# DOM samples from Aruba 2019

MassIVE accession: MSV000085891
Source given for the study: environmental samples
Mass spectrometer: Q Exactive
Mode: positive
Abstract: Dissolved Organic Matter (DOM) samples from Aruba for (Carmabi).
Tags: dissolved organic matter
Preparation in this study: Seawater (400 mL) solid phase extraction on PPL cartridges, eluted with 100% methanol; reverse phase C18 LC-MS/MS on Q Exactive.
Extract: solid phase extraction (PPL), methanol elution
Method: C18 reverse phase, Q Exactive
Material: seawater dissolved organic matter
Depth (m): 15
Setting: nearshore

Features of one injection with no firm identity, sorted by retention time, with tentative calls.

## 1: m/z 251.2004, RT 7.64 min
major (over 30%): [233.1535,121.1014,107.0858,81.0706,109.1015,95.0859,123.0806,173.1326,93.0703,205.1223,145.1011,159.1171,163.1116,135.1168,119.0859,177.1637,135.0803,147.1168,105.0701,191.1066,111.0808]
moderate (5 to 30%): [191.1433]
Composition C16H27O2+; not identified further. (p = 1.00).
Assigned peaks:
- 191.1433: C13H19O+
- 177.1637: C13H21+
- 173.1326: C13H17+
- 163.1116: C11H15O+
- 147.1168: C11H15+
- 135.1168: C10H15+
- 135.0803: C9H11O+
- 123.0806: C8H11O+
- 121.1014: C9H13+
- 119.0859: C9H11+
- 111.0808: C7H11O+
- 109.1015: C8H13+
- 107.0858: C8H11+
- 105.0701: C8H9+
- 95.0859: C7H11+
- 93.0703: C7H9+
- 81.0706: C6H9+

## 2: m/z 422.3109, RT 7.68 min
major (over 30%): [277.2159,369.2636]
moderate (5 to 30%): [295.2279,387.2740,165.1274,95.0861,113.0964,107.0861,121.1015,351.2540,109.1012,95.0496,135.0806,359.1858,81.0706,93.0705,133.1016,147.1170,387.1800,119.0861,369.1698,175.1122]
Tentatively the lipid MG 18:1;O3 (C21H40O7, [M+NH4]+). (p = 0.54).
Assigned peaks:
- 387.2740: C21H39O6+
- 369.2636: C21H37O5+
- 351.2540: C21H35O4+
- 295.2279: C18H31O3+
- 277.2159: C18H29O2+
- 175.1122: C12H15O+
- 165.1274: C11H17O+
- 147.1170: C11H15+
- 135.0806: C9H11O+
- 133.1016: C10H13+
- 121.1015: C9H13+
- 119.0861: C9H11+
- 113.0964: C7H13O+
- 109.1012: C8H13+
- 107.0861: C8H11+
- 95.0861: C7H11+
- 95.0496: C6H7O+
- 93.0705: C7H9+
- 81.0706: C6H9+

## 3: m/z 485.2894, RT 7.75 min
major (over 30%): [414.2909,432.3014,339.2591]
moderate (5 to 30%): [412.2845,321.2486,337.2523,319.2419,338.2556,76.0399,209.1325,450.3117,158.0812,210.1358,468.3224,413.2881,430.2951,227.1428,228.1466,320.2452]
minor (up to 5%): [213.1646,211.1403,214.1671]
Tentative composition C29H41O6+. This spectrum alone may not be enough to confirm it. Some main peaks are unassigned, so the spectrum may be mixed.

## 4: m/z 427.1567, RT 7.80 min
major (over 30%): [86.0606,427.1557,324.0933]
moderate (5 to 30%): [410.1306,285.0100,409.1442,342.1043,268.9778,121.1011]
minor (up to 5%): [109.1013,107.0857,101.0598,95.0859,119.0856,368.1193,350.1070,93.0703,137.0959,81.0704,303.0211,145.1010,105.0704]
Losses from the precursor: NH3 to 410.1306. Fragments with one fitting formula: 121.1011 C9H13+, 86.0606 C4H8NO+. Tentative formulas, best first: C26H24N2O2P+ (80% of fragment height). Top candidate: [M+H]+ of C26H23N2O2P.

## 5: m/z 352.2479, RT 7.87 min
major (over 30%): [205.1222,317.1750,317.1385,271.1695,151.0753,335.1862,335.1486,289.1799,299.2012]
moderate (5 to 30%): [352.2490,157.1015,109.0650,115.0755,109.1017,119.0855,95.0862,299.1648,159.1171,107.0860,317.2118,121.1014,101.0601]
Ion C20H34NO4+, likely [M+NH4]+ of C20H30O4; structure open. (p = 0.86).
Assigned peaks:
- 352.2490: C20H34NO4+ precursor
- 317.2118: C20H29O3+
- 299.2012: C20H27O2+
- 289.1799: C18H25O3+
- 271.1695: C18H23O2+
- 205.1222: C13H17O2+
- 159.1171: C12H15+
- 157.1015: C12H13+
- 151.0753: C9H11O2+
- 121.1014: C9H13+
- 119.0855: C9H11+
- 115.0755: C6H11O2+
- 109.1017: C8H13+
- 109.0650: C7H9O+
- 107.0860: C8H11+
- 101.0601: C5H9O2+
- 95.0862: C7H11+

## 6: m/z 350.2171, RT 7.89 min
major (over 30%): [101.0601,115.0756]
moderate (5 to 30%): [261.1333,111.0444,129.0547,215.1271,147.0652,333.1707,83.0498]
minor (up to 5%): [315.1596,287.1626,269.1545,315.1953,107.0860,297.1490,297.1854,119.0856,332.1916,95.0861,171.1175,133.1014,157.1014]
Ion C16H32NO7+, likely [M+NH4]+ of C16H28O7; structure open. (p = 0.78).
Assigned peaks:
- 261.1333: C12H21O6+
- 147.0652: C6H11O4+
- 129.0547: C6H9O3+
- 115.0756: C6H11O2+
- 111.0444: C6H7O2+
- 101.0601: C5H9O2+
- 83.0498: C5H7O+

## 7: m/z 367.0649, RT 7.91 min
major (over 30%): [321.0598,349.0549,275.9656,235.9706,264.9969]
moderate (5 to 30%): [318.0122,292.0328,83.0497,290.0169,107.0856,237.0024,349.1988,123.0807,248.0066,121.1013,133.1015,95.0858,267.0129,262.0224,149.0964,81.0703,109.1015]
Ion C16H20BrN2O3+, likely [M+H]+ of C16H19BrN2O3; structure open. (p = 0.79).
Assigned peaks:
- 349.0549: C16H18BrN2O2+
- 321.0598: C15H18BrN2O+
- 318.0122: C15H13BrNO2+
- 292.0328: C14H15BrNO+
- 267.0129: C11H12BrN2O+
- 264.9969: C11H10BrN2O+
- 262.0224: C13H13BrN+
- 248.0066: C12H11BrN+
- 237.0024: C10H10BrN2+
- 235.9706: C10H7BrNO+
- 149.0964: C10H13O+
- 133.1015: C10H13+
- 123.0807: C8H11O+
- 121.1013: C9H13+
- 109.1015: C8H13+
- 107.0856: C8H11+
- 95.0858: C7H11+
- 83.0497: C5H7O+
- 81.0703: C6H9+
Possible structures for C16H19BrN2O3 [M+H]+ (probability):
- 0.18 CCC(C)C(NC(=O)Cn1ccc2c(Br)cccc21)C(=O)O
- 0.13 N-[(5-bromo-1H-indol-1-yl)acetyl]isoleucine, CCC(C)C(NC(=O)Cn1ccc2cc(Br)ccc21)C(=O)O
- 0.08 CC(C)CC(NC(=O)Cn1ccc2cc(Br)ccc21)C(=O)O
- 0.05 CC(C)CC(NC(=O)Cn1ccc2c(Br)cccc21)C(=O)O
- 0.04 CC(C)C(NC(=O)CCn1ccc2c(Br)cccc21)C(=O)O
- 0.52 something else

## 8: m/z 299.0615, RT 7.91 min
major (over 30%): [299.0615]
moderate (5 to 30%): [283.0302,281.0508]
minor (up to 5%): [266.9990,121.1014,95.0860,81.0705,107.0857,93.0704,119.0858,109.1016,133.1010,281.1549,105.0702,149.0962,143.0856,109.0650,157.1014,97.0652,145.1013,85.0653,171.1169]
Losses from the precursor: H2O to 281.0508. Fragments with one fitting formula: 97.0652 C6H9O+, 95.0860 C7H11+, 93.0704 C7H9+, 85.0653 C5H9O+.

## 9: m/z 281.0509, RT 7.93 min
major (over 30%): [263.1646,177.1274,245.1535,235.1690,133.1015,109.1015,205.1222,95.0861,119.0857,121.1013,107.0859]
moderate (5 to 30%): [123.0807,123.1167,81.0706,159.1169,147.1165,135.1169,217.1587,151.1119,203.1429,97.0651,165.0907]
Unassigned.

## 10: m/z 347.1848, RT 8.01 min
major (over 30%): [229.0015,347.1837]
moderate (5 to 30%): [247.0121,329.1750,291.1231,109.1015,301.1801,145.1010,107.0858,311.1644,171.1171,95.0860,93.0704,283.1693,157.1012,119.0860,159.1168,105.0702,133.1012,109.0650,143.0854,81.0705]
Losses from the precursor: H2O to 329.1750, 2 H2O to 311.1644, CH2O2 to 301.1801, C4H8 to 291.1231. Fragments with one fitting formula: 171.1171 C13H15+, 159.1168 C12H15+, 157.1012 C12H13+, 145.1010 C11H13+, 143.0854 C11H11+, 133.1012 C10H13+, 119.0860 C9H11+, 109.1015 C8H13+, 109.0650 C7H9O+, 107.0858 C8H11+, 105.0702 C8H9+, 95.0860 C7H11+, 93.0704 C7H9+, 81.0705 C6H9+.

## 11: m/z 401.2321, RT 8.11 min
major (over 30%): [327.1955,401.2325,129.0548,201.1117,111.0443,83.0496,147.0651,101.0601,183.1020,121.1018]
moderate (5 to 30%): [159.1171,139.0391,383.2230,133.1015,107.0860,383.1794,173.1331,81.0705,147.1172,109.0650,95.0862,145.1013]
Ion C24H33O5+, likely [M+H]+ of C24H32O5; structure open. (p = 0.72).
Assigned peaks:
- 401.2325: C24H33O5+ precursor
- 383.2230: C24H31O4+
- 327.1955: C21H27O3+
- 201.1117: C10H17O4+
- 183.1020: C10H15O3+
- 173.1331: C13H17+
- 159.1171: C12H15+
- 147.1172: C11H15+
- 147.0651: C6H11O4+
- 145.1013: C11H13+
- 139.0391: C7H7O3+
- 133.1015: C10H13+
- 129.0548: C6H9O3+
- 121.1018: C9H13+
- 111.0443: C6H7O2+
- 109.0650: C7H9O+
- 107.0860: C8H11+
- 101.0601: C5H9O2+
- 95.0862: C7H11+
- 83.0496: C5H7O+
- 81.0705: C6H9+

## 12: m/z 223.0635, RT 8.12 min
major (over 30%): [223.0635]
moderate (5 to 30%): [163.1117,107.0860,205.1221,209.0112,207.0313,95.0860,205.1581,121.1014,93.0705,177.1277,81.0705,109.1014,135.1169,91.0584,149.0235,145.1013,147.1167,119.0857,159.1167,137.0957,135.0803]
Fragments with one fitting formula: 135.0803 C9H11O+, 119.0857 C9H11+, 107.0860 C8H11+, 95.0860 C7H11+, 93.0705 C7H9+, 81.0705 C6H9+.

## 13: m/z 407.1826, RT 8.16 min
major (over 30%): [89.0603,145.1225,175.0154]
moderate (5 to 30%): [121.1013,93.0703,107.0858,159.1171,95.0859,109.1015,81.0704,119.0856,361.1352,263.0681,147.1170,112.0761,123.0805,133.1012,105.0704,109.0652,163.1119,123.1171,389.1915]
Fragments with one fitting formula: 163.1119 C11H15O+, 159.1171 C12H15+, 147.1170 C11H15+, 145.1225 C8H17O2+, 133.1012 C10H13+, 123.1171 C9H15+, 123.0805 C8H11O+, 121.1013 C9H13+, 119.0856 C9H11+, 112.0761 C6H10NO+, 109.1015 C8H13+, 109.0652 C7H9O+, 107.0858 C8H11+, 105.0704 C8H9+, 95.0859 C7H11+, 93.0703 C7H9+, 89.0603 C4H9O2+, 81.0704 C6H9+. Commonly read as 89.0603 (polyethylene glycol unit), though other structures fit. Tentative formulas, best first: C18H32O8P+ (92% of fragment height); C23H28NaO5+ (92% of fragment height).

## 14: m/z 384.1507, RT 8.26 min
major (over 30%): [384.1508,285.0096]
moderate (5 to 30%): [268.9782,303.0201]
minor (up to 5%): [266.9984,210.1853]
Reads as siloxane background ion. (p = 0.95)

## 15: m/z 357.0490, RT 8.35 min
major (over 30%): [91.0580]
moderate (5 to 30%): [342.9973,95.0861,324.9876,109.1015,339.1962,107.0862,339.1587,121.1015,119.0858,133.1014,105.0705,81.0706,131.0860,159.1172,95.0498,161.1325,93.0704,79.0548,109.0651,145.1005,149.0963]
Fragments with one fitting formula: 149.0963 C10H13O+, 133.1014 C10H13+, 131.0860 C10H11+, 121.1015 C9H13+, 119.0858 C9H11+, 109.1015 C8H13+, 109.0651 C7H9O+, 107.0862 C8H11+, 105.0705 C8H9+, 95.0861 C7H11+, 95.0498 C6H7O+, 93.0704 C7H9+, 79.0548 C6H7+.
